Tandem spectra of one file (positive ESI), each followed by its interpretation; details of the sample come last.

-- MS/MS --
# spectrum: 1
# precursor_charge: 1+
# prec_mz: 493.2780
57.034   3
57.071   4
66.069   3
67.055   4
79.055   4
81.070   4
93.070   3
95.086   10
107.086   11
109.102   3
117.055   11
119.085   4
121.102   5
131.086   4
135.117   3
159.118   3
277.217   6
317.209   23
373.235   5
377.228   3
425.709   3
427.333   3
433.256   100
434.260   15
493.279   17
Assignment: Fragments with one fitting formula: 117.055 C5H9O3+, 107.086 C8H11+, 95.086 C7H11+. No formula scored well. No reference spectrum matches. Elutes at 5.3 min.

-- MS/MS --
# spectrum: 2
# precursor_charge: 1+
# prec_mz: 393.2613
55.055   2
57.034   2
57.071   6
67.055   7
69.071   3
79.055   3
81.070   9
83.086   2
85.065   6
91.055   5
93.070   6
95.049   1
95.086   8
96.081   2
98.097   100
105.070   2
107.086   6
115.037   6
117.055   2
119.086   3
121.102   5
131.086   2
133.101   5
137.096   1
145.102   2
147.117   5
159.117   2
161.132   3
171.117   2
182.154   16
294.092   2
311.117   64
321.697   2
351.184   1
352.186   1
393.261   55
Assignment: Fragments with one fitting formula: 147.117 C11H15+, 107.086 C8H11+, 98.097 C6H12N+, 95.086 C7H11+, 93.070 C7H9+, 91.055 C7H7+, 85.065 C5H9O+, 81.070 C6H9+, 67.055 C5H7+, 57.071 C4H9+. No formula scored well. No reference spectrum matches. Elutes at 5.3 min.

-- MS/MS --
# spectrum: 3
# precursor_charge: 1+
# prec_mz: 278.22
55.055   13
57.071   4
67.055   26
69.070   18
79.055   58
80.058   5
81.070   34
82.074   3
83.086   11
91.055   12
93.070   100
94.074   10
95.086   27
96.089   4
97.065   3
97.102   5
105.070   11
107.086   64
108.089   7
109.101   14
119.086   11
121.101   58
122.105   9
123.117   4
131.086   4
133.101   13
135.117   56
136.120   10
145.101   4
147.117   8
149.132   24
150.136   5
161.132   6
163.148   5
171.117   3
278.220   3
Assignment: The ion is C18H29O2+. Class: Fatty Acyls. The selected precursor is its M+1 isotope peak. Estimated probability 0.97. Elutes at 5.3 min.

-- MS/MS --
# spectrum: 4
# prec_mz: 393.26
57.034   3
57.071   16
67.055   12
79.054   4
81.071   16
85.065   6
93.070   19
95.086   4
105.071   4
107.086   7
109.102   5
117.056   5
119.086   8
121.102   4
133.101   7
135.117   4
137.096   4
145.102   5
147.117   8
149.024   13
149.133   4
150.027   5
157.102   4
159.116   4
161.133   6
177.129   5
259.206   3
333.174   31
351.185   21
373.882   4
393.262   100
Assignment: Fragments with one fitting formula: 161.133 C12H17+, 157.102 C12H13+, 149.133 C11H17+, 147.117 C11H15+, 145.102 C11H13+, 137.096 C9H13O+, 119.086 C9H11+, 109.102 C8H13+, 107.086 C8H11+, 95.086 C7H11+, 93.070 C7H9+, 85.065 C5H9O+, 81.071 C6H9+, 79.054 C6H7+, 67.055 C5H7+, 57.071 C4H9+, 57.034 C3H5O+. No formula scored well. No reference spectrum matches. Elutes at 5.3 min.

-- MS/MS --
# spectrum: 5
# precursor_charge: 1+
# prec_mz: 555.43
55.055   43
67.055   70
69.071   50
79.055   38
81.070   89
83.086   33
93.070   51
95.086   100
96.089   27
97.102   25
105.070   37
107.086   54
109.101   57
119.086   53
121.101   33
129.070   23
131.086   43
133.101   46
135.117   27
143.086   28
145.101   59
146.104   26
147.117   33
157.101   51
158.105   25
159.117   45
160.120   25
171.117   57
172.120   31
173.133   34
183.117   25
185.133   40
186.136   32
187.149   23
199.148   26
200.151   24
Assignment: Fragments with one fitting formula: 173.133 C13H17+, 171.117 C13H15+, 159.117 C12H15+, 157.101 C12H13+, 147.117 C11H15+, 145.101 C11H13+, 143.086 C11H11+, 131.086 C10H11+, 129.070 C10H9+, 119.086 C9H11+, 109.101 C8H13+, 107.086 C8H11+, 105.070 C8H9+, 97.102 C7H13+, 95.086 C7H11+, 93.070 C7H9+, 83.086 C6H11+, 81.070 C6H9+, 79.055 C6H7+, 69.071 C5H9+, 67.055 C5H7+, 55.055 C4H7+. No formula scored well. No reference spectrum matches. Elutes at 5.4 min.

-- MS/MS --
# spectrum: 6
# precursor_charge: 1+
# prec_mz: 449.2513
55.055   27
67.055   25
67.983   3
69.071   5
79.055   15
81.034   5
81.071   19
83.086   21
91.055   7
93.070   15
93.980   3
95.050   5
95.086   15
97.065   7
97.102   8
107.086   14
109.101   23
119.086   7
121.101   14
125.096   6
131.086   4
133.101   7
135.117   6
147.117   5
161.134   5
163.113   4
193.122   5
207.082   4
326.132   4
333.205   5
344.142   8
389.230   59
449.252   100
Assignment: Fragments with one fitting formula: 147.117 C11H15+, 131.086 C10H11+, 125.096 C8H13O+, 119.086 C9H11+, 109.101 C8H13+, 107.086 C8H11+, 97.102 C7H13+, 97.065 C6H9O+, 95.086 C7H11+, 95.050 C6H7O+, 93.070 C7H9+, 91.055 C7H7+, 83.086 C6H11+, 81.071 C6H9+, 81.034 C5H5O+, 79.055 C6H7+, 69.071 C5H9+, 67.055 C5H7+. No formula scored well. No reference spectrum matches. Elutes at 5.3 min.

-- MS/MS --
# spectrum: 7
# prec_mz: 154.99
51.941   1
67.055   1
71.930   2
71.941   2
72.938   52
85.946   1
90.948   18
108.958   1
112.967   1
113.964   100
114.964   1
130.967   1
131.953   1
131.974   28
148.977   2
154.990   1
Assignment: Reads as inorganic or metal-containing ion. Estimated probability 0.80. Elutes at 5.3 min.

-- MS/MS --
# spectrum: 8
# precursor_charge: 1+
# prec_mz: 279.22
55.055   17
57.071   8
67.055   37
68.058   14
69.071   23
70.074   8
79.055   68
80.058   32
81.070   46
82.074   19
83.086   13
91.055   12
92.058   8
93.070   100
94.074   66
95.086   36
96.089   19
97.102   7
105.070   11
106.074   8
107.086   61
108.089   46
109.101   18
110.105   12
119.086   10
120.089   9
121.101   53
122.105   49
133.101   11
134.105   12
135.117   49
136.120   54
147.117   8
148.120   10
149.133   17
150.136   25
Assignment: Fragments with one fitting formula: 79.055 C6H7+, 69.071 C5H9+, 67.055 C5H7+, 57.071 C4H9+, 55.055 C4H7+. No formula scored well. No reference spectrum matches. Elutes at 5.3 min.

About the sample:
Sample origin: Euphorbiaceae
Mass spectrometer: Q-Exactive Plus
Preparation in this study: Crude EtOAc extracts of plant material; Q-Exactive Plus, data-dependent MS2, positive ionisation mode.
Setting: New Caledonia
Material: plant crude extract
Method: Q-Exactive Plus, ddMS2, positive mode
Extract: ethyl acetate
Project: New Caledonian Euphorbiaceae part1
